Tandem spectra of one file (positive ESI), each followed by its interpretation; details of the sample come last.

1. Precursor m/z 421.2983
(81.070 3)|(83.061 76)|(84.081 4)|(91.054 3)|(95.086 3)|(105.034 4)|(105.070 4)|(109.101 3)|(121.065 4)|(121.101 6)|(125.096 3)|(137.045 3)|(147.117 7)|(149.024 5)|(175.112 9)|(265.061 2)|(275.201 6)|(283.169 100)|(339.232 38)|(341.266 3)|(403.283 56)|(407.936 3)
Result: Low-mass fragments fit 147.117 C11H15+, 121.101 C9H13+, 83.061 C4H7N2+. No formula scored well. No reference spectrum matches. Eluted at 5.8 min.

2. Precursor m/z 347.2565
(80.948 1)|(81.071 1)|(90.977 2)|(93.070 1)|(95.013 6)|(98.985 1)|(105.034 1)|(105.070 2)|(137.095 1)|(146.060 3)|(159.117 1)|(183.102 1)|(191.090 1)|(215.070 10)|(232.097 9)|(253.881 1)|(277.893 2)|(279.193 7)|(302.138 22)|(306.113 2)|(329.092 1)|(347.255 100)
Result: Losses from the precursor: C5H8 to 279.193. Low-mass fragments fit 159.117 C12H15+, 105.070 C8H9+, 95.013 C5H3O2+, 93.070 C7H9+, 81.071 C6H9+. No formula scored well. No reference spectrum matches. Eluted at 5.8 min.

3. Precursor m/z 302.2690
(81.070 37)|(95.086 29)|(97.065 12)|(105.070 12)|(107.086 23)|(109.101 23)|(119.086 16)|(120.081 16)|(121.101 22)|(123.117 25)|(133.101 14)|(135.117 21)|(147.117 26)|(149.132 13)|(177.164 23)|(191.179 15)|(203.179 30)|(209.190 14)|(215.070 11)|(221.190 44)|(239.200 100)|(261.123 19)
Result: Likely formula C17H32O3 ([M+NH4]+, ion C17H36NO3+). Eluted at 5.7 min.
Peak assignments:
- 81.070 = C6H9+
- 95.086 = C7H11+
- 97.065 = C6H9O+
- 105.070 = C8H9+
- 107.086 = C8H11+
- 109.101 = C8H13+
- 119.086 = C9H11+
- 121.101 = C9H13+
- 123.117 = C9H15+
- 133.101 = C10H13+
- 135.117 = C10H15+
- 147.117 = C11H15+
- 149.132 = C11H17+
- 191.179 = C14H23+
- 203.179 = C15H23+ (C2H13NO3 lost)
- 209.190 = C14H25O+ (C3H11NO2 lost)
- 221.190 = C15H25O+ (C2H11NO2 lost)
- 239.200 = C15H27O2+ (C2H9NO lost)

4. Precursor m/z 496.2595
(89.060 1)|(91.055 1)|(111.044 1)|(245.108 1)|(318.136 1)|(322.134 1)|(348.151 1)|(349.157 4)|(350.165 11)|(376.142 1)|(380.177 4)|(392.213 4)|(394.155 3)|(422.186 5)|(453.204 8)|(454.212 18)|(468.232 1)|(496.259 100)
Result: Losses from the precursor: C3H6 to 454.212. Candidate ion formulas, none certain: C31H34N3O3+, score 0.08. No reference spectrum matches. Eluted at 5.8 min.

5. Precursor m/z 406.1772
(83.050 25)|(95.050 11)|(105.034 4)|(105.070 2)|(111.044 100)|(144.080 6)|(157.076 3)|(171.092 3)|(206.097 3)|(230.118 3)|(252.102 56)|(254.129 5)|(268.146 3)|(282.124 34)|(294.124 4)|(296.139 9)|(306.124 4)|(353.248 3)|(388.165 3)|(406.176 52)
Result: Candidate ion formulas, none certain: C20H25FN3O5+, score 0.74; C23H24N3O4+, score 0.21. The first would be C20H24FN3O5 as [M+H]+. Assuming C20H25FN3O5+: fragments: 144.080 C10H10N+, 83.050 C5H7O+. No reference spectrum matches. Eluted at 5.9 min.

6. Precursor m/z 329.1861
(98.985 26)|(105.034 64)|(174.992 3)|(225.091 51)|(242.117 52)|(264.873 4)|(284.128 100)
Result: Likely formula C19H24N2O3 ([M+H]+, ion C19H25N2O3+). Eluted at 5.8 min.
Peak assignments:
- 105.034 = C7H5O+
- 225.091 = C15H13O2+
- 242.117 = C15H16NO2+ (C4H9NO lost)
- 284.128 = C17H18NO3+ (C2H7N lost)

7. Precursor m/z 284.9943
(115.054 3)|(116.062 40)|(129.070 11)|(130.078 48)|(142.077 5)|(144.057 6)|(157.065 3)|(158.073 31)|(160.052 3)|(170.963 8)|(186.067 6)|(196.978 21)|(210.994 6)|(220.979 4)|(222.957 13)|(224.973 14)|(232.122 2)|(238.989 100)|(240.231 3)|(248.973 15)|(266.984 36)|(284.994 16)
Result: Likely metal adduct ion. Eluted at 5.6 min.

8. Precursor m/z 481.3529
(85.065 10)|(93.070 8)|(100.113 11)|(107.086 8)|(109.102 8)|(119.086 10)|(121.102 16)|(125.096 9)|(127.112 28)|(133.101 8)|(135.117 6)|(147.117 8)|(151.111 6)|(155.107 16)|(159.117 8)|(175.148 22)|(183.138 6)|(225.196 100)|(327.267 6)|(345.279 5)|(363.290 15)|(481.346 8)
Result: Ion formula probably C28H49O6+. A better scan would help confirm this. Eluted at 6.0 min.
Peak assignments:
- 85.065 = C5H9O+
- 93.070 = C7H9+
- 107.086 = C8H11+
- 109.102 = C8H13+
- 119.086 = C9H11+
- 121.102 = C9H13+
- 125.096 = C8H13O+
- 127.112 = C8H15O+
- 133.101 = C10H13+
- 135.117 = C10H15+
- 147.117 = C11H15+
- 151.111 = C10H15O+
- 155.107 = C9H15O2+
- 159.117 = C12H15+
- 175.148 = C13H19+
- 183.138 = C11H19O2+
- 345.279 = C23H37O2+
- 363.290 = C23H39O3+

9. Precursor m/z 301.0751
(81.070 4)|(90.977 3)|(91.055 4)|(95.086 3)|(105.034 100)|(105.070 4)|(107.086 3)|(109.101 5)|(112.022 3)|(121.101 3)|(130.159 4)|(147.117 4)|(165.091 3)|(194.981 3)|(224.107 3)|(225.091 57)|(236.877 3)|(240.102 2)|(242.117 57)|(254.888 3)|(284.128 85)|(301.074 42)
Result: Composition C18H15NaOP+; not identified further. Another ion of the same compound would help confirm this. Much of the strong signal is not assigned to this ion. Eluted at 5.9 min.

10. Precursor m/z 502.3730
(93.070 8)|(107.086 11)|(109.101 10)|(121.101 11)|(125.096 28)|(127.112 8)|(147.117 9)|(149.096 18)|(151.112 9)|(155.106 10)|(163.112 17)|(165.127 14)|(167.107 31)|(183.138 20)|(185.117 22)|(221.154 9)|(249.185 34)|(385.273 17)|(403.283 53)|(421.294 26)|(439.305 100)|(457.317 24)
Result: Losses from the precursor: C2H7N to 457.317. Candidate ion formulas, none certain: C27H52NO7+, score 0.56. Assuming C27H52NO7+: fragments: 457.317 C25H45O7+, 439.305 C25H43O6+, 421.294 C25H41O5+, 403.283 C25H39O4+, 385.273 C25H37O3+, 249.185 C16H25O2+, 221.154 C14H21O2+, 185.117 C10H17O3+, 183.138 C11H19O2+, 167.107 C10H15O2+, 165.127 C11H17O+, 163.112 C11H15O+, 155.106 C9H15O2+, 151.112 C10H15O+, 149.096 C10H13O+, 147.117 C11H15+, 127.112 C8H15O+, 125.096 C8H13O+, 121.101 C9H13+, 109.101 C8H13+, 107.086 C8H11+, 93.070 C7H9+. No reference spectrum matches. Eluted at 5.6 min.

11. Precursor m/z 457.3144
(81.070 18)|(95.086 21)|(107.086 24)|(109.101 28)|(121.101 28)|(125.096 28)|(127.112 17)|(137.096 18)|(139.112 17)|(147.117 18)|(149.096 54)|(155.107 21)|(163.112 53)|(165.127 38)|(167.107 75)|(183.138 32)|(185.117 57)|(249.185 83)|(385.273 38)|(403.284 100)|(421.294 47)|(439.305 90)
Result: Ion formula probably C25H45O7+. Eluted at 5.6 min.
Peak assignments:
- 81.070 = C6H9+
- 95.086 = C7H11+
- 107.086 = C8H11+
- 109.101 = C8H13+
- 121.101 = C9H13+
- 125.096 = C8H13O+
- 127.112 = C8H15O+
- 137.096 = C9H13O+
- 139.112 = C9H15O+
- 147.117 = C11H15+
- 149.096 = C10H13O+
- 155.107 = C9H15O2+
- 163.112 = C11H15O+
- 165.127 = C11H17O+
- 167.107 = C10H15O2+
- 183.138 = C11H19O2+
- 185.117 = C10H17O3+
- 249.185 = C16H25O2+
- 385.273 = C25H37O3+ (H8O4 lost)
- 403.284 = C25H39O4+ (3 H2O lost)
- 421.294 = C25H41O5+ (2 H2O lost)
- 439.305 = C25H43O6+ (H2O lost)

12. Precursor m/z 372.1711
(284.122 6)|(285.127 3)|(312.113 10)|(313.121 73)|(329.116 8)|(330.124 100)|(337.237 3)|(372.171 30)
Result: Ion formula probably C23H22N3O2+. Eluted at 5.8 min.
Peak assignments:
- 312.113 = C20H14N3O+ (C3H8O lost)
- 330.124 = C20H16N3O2+ (C3H6 lost)
- 372.171 = precursor

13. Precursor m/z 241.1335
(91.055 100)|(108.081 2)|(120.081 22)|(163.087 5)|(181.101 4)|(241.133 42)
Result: [M+H]+ of C15H16N2O; best candidate, uncertain: 1,3-Dibenzylurea, O=C(NCc1ccccc1)NCc1ccccc1. Likely class: Benzene and substituted derivatives. Eluted at 5.6 min.
Peak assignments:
- 91.055 = C7H7+
- 120.081 = C8H10N+
- 163.087 = C9H11N2O+ (C6H6 lost)
- 241.133 = precursor
Possible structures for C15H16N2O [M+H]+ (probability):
- 1,3-Dibenzylurea, O=C(NCc1ccccc1)NCc1ccccc1: 52%
- something else: 48%

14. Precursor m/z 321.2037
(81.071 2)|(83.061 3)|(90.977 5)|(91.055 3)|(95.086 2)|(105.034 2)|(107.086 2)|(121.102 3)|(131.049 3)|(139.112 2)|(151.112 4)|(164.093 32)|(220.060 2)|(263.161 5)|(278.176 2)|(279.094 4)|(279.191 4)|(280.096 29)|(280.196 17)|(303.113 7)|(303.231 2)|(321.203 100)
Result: Low-mass fragments fit 121.102 C9H13+, 107.086 C8H11+, 95.086 C7H11+, 91.055 C7H7+, 83.061 C4H7N2+, 81.071 C6H9+. No formula scored well. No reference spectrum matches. Eluted at 5.9 min.

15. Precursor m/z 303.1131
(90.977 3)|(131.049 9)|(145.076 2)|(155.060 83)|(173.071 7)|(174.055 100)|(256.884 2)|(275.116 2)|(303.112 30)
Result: Candidate ion formulas, none certain: C19H15N2O2+, score 0.78. The first would be C19H14N2O2 as [M+H]+. Assuming C19H15N2O2+: fragment formulas: 174.055 C10H8NO2+, 173.071 C10H9N2O+, 155.060 C10H7N2+, 131.049 C9H7O+. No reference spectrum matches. Eluted at 5.7 min.

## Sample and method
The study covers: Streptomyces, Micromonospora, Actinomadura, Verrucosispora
Mass spectrometer: Q Exactive
Sample: medium: medium A1; method: Q Exactive, C18, positive mode; strain: PTE-031; material: bacterial culture crude extract; extract: ethyl acetate; time: 7 days
Data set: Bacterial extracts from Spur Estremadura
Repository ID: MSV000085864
